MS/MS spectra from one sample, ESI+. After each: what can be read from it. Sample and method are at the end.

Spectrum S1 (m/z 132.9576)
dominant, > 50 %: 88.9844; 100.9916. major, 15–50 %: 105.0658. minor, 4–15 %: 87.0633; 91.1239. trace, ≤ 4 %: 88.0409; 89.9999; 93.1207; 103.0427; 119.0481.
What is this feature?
Likely inorganic or metal-containing ion. A better scan would help confirm this. Elutes at 697 s.

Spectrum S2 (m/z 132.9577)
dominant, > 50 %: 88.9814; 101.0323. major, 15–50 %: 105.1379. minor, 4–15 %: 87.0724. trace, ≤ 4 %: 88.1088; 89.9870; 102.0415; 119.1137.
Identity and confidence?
Likely inorganic or metal-containing ion. A better scan would help confirm this. Elutes at 689 s.

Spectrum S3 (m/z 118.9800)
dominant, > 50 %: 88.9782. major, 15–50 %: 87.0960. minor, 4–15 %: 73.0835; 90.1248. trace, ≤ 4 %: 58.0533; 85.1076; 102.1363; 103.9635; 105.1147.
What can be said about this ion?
Likely inorganic or metal-containing ion. A better scan would help confirm this. Elutes at 695 s.

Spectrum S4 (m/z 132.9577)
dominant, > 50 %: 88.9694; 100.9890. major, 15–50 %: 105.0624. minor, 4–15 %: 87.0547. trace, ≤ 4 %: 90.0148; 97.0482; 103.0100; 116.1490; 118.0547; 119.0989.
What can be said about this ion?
Likely inorganic or metal-containing ion. A better scan would help confirm this. Elutes at 695 s.

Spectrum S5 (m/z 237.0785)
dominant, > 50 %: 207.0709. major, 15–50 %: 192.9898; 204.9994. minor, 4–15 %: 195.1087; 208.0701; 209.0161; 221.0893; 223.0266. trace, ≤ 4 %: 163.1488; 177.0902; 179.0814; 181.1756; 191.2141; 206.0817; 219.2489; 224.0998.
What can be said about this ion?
Likely siloxane background ion. A better scan would help confirm this. Elutes at 696 s.

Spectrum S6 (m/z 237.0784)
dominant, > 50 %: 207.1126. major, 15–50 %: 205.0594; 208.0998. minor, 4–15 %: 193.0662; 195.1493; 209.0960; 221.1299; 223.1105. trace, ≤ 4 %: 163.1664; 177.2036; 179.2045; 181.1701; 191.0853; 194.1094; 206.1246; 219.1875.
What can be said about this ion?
Likely siloxane background ion. A better scan would help confirm this. Elutes at 689 s.

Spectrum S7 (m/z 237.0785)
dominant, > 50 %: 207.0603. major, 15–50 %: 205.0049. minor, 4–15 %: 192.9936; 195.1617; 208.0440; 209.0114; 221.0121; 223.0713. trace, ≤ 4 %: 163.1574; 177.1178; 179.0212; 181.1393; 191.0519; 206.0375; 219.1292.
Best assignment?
Likely siloxane background ion. A better scan would help confirm this. Elutes at 690 s.

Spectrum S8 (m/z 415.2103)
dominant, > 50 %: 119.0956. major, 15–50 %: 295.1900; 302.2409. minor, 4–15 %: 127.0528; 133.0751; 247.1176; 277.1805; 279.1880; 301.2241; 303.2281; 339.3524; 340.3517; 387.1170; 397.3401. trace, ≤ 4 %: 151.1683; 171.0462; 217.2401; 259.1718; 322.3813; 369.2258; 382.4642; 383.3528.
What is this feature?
Tentative composition C24H31O6+. A better scan would help confirm this. Much of the strong signal is not assigned to this ion. Elutes at 690 s.

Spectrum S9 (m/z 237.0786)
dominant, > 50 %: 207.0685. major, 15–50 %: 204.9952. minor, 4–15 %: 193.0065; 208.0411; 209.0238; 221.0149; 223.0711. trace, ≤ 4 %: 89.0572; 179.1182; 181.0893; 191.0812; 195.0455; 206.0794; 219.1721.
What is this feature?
Likely siloxane background ion. A better scan would help confirm this. Elutes at 689 s.

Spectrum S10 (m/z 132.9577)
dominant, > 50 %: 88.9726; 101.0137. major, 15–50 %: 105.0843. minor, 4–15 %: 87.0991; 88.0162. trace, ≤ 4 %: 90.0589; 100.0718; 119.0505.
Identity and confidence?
Likely inorganic or metal-containing ion. A better scan would help confirm this. Elutes at 690 s.

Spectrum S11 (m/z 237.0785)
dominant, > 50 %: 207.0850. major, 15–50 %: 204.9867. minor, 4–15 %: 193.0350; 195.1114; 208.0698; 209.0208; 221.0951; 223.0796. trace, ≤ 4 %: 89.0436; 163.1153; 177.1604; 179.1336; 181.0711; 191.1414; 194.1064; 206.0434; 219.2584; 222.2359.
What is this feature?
Likely siloxane background ion. A better scan would help confirm this. Elutes at 693 s.

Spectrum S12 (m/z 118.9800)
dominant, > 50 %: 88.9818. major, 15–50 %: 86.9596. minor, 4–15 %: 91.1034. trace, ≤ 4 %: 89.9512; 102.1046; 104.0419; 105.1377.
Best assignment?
Likely inorganic or metal-containing ion. Elutes at 692 s.

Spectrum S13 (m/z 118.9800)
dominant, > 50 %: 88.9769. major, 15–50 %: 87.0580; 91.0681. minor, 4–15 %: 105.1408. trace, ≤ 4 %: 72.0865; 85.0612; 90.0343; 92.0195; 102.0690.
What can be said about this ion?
Likely inorganic or metal-containing ion. A better scan would help confirm this. Elutes at 696 s.

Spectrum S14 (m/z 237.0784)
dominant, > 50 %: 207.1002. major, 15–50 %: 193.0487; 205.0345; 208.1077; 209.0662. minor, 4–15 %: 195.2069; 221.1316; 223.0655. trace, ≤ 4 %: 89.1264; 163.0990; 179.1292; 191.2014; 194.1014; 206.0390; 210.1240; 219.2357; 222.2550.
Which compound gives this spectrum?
Likely siloxane background ion. A better scan would help confirm this. Elutes at 697 s.

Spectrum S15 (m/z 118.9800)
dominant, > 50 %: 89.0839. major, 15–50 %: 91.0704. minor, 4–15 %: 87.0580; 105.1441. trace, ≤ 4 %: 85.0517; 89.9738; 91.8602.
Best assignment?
Likely inorganic or metal-containing ion. A better scan would help confirm this. Elutes at 693 s.

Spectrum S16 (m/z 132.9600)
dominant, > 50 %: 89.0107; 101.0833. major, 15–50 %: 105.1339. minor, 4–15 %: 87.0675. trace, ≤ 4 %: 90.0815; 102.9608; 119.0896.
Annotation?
Likely inorganic or metal-containing ion. A better scan would help confirm this. Elutes at 688 s.

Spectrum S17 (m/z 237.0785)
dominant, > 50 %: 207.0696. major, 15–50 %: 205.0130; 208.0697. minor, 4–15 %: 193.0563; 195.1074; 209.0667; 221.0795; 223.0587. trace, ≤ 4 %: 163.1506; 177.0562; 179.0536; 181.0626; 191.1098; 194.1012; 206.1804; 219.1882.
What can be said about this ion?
Likely siloxane background ion. A better scan would help confirm this. Elutes at 692 s.

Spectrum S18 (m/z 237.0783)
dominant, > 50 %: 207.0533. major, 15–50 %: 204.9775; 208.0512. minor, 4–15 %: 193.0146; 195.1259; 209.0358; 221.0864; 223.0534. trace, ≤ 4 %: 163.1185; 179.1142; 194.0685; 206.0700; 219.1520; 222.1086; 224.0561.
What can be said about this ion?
Likely siloxane background ion. A better scan would help confirm this. Elutes at 691 s.

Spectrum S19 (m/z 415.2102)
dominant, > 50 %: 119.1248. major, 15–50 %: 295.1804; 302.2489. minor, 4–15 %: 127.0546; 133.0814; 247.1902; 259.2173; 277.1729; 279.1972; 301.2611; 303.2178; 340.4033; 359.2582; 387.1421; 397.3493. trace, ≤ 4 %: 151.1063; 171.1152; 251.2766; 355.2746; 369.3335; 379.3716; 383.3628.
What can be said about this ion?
Tentative composition C24H31O6+. A better scan would help confirm this. Much of the strong signal is not assigned to this ion. Elutes at 691 s.

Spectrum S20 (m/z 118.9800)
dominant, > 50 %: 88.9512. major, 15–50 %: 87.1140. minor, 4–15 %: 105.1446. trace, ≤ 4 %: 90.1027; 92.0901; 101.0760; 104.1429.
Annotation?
Likely inorganic or metal-containing ion. A better scan would help confirm this. Elutes at 689 s.

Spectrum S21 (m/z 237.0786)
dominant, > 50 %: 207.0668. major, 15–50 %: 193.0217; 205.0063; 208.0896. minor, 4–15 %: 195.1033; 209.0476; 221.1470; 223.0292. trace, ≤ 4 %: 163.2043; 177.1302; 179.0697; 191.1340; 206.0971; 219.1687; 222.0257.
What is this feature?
Likely siloxane background ion. A better scan would help confirm this. Elutes at 695 s.

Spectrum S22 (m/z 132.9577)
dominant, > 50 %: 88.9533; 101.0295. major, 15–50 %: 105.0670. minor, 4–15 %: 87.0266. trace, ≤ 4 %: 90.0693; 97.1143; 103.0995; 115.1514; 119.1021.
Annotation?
Likely inorganic or metal-containing ion. A better scan would help confirm this. Elutes at 692 s.

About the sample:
Sample origin: Homo sapiens
Mass spectrometer: LTQ Orbitrap Velos (Thermo Scientific)
Study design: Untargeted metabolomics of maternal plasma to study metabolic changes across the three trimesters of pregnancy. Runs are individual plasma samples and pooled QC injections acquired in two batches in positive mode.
Sample: material: maternal plasma
Data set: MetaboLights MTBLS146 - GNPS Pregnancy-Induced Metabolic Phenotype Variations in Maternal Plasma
